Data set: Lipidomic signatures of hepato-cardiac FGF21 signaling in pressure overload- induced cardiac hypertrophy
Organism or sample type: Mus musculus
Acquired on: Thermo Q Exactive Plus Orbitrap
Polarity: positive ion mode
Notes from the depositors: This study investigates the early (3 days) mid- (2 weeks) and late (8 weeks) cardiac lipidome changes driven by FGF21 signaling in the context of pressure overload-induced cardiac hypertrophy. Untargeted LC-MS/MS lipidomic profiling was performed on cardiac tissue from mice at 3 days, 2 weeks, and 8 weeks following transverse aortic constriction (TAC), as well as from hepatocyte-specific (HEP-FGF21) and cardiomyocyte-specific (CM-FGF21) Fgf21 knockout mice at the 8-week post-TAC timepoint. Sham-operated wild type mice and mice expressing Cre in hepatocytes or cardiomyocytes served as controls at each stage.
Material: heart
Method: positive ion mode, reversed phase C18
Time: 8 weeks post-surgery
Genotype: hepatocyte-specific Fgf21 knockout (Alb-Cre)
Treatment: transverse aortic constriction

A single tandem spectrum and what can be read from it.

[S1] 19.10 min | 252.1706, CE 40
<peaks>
58.0661 (37) (C3H8N+)
70.0660 (37) (C4H8N+)
72.0816 (25) (C4H10N+)
84.0815 (21) (C5H10N+)
94.0657 (19) (C6H8N+)
97.0654 (35) (C6H9O+)
108.0813 (33) (C7H10N+)
109.0766 (40) (C6H9N2+)
122.0967 (26)
123.0921 (22) (C7H11N2+)
125.1076 (23) (C7H13N2+)
134.0966 (59)
137.1072 (23) (C8H13N2+)
149.1068 (20)
151.1227 (24)
156.0655 (40)
166.1336 (20)
178.1336 (42)
181.1452 (29)
235.1440 (100)
235.1920 (22)
252.1724 (83) (C13H22N3O2+ precursor)
</peaks>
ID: Likely formula C11H18N2O2 ([M+CH3CN+H]+, ion C13H22N3O2+). This ion alone may not settle the call. (p = 0.73) The spectrum may be mixed.
